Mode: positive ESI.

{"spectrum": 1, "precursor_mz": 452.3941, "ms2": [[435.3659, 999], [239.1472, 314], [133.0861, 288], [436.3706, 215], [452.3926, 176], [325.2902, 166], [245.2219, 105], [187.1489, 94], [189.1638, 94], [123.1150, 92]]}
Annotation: Best ion formula, uncertain: C24H54NO6+. This scan alone may not settle the call. (p = 0.72). Elutes at 434 s.
Ranked candidates for C24H50O6 [M+NH4]+: CCCCCCCCCCCCCCOCCOCCOCCOCCOCCO, p=0.24; not listed, p=0.76
Fragment ions: 187.1489 C14H19+; 189.1638 C14H21+; 435.3659 C24H51O6+ loss of NH3; 452.3926 C24H54NO6+ (precursor)

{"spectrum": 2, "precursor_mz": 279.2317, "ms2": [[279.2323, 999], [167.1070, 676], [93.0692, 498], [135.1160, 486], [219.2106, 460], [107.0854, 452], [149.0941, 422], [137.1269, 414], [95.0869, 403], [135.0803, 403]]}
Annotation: Ion formula C18H31O2+; adduct and structure open. Elutes at 438 s.

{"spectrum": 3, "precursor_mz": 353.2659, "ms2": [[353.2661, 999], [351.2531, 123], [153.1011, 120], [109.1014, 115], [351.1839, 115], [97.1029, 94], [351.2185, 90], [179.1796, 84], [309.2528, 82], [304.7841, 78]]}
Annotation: Best ion formula, uncertain: C19H38NaO4+. Another ion of the same compound would help confirm this. Elutes at 439 s.

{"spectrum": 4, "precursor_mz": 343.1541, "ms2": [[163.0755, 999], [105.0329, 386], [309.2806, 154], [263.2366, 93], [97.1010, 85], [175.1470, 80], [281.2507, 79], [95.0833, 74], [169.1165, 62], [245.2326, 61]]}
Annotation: Likely Di(propylene glycol) dibenzoate, CC(COCC(C)OC(=O)c1ccccc1)OC(=O)c1ccccc1 or a close isomer (C20H22O5, [M+H]+). Likely class: Benzene and substituted derivatives. (p = 0.74). Elutes at 441 s.
Ranked candidates for C20H22O5 [M+H]+: Di(propylene glycol) dibenzoate, CC(COCC(C)OC(=O)c1ccccc1)OC(=O)c1ccccc1, p=0.43; 2-(2-benzoyloxypropoxy)propyl benzoate, CC(COC(=O)c1ccccc1)OCC(C)OC(=O)c1ccccc1, p=0.08; 3-(3-benzoyloxypropoxy)propyl benzoate, O=C(OCCCOCCCOC(=O)c1ccccc1)c1ccccc1, p=0.07; not listed, p=0.42
Fragment ions: 97.1010 C7H13+; 105.0329 C7H5O+; 163.0755 C10H11O2+; 175.1470 C13H19+

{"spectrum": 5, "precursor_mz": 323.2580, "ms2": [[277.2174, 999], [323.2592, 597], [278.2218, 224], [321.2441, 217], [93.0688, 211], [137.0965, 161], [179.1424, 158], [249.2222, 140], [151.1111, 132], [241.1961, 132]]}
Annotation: Likely formula C20H34O3 ([M+H]+, ion C20H35O3+). (p = 0.79). Elutes at 441 s.
Fragment ions: 137.0965 C9H13O+; 151.1111 C10H15O+; 179.1424 C12H19O+; 241.1961 C18H25+ loss of C2H10O3; 249.2222 C17H29O+ loss of C3H6O2; 277.2174 C18H29O2+ loss of C2H6O; 323.2592 C20H35O3+ (precursor)

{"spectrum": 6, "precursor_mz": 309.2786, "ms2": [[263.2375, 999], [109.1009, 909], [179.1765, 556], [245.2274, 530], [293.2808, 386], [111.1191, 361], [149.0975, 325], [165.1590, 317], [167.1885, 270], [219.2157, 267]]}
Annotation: Ion formula C20H37O2+; adduct and structure open. Some main peaks are unassigned, so the spectrum may be mixed. Elutes at 442 s.

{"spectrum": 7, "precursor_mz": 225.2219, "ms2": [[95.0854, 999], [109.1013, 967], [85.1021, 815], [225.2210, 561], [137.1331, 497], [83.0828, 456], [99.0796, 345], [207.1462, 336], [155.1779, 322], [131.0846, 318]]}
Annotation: Ion formula C15H29O+; adduct and structure open. Elutes at 443 s.

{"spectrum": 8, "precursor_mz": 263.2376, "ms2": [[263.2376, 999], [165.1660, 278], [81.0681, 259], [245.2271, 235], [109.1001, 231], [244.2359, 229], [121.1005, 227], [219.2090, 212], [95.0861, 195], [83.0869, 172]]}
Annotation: Best ion formula, uncertain: C18H31O+. Some main peaks are unassigned, so the spectrum may be mixed. Elutes at 445 s.

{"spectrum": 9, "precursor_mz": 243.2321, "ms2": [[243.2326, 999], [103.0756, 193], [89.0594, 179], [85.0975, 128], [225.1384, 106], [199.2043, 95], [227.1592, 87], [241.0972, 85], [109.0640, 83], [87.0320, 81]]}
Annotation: Ion formula C15H31O2+; adduct and structure open. Elutes at 446 s.

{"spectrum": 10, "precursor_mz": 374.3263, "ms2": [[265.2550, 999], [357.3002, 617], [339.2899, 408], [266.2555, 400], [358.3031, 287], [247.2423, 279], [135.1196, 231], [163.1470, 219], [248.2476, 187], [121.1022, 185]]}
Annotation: Ion formula C21H44NO4+; adduct and structure open. This scan alone may not settle the call. Elutes at 448 s.

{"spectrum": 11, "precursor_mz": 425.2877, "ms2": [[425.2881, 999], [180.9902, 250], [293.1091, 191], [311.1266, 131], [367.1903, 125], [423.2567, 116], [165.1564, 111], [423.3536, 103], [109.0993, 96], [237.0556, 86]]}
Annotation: Best ion formula, uncertain: C22H42NaO6+. Elutes at 451 s.

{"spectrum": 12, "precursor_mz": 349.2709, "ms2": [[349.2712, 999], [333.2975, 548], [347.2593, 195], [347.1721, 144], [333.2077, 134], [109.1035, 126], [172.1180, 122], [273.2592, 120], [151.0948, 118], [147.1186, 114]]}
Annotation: No confident formula. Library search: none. Elutes at 451 s.

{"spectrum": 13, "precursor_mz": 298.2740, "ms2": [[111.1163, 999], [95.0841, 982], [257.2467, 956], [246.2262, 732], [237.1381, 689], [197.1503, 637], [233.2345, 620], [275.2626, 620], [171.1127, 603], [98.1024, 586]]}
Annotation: Ion formula C18H36NO2+; adduct and structure open. Some main peaks are unassigned, so the spectrum may be mixed. Elutes at 454 s.

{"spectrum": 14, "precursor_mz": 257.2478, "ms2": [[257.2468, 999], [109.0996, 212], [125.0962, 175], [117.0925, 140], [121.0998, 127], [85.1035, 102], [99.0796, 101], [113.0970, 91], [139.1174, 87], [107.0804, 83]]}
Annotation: Small ions: 113.0970 C7H13O+. No confident formula. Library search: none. Elutes at 456 s.

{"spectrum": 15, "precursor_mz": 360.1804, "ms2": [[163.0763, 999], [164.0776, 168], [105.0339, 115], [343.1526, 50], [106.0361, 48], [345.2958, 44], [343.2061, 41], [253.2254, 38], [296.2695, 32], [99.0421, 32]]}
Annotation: Ion formula C20H26NO5+; adduct and structure open. This scan alone may not settle the call. (p = 0.95). Elutes at 456 s.
Fragment ions: 105.0339 C7H5O+; 163.0763 C10H11O2+; 343.1526 C20H23O5+ loss of NH3

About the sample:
Organism or sample type: Homo sapiens
Mass spectrometer: maXis
Preparation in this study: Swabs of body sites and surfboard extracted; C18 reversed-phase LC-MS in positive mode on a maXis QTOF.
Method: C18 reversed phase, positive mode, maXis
Material: skin swab: Head
Dataset: Surferbiome Ireland
Repository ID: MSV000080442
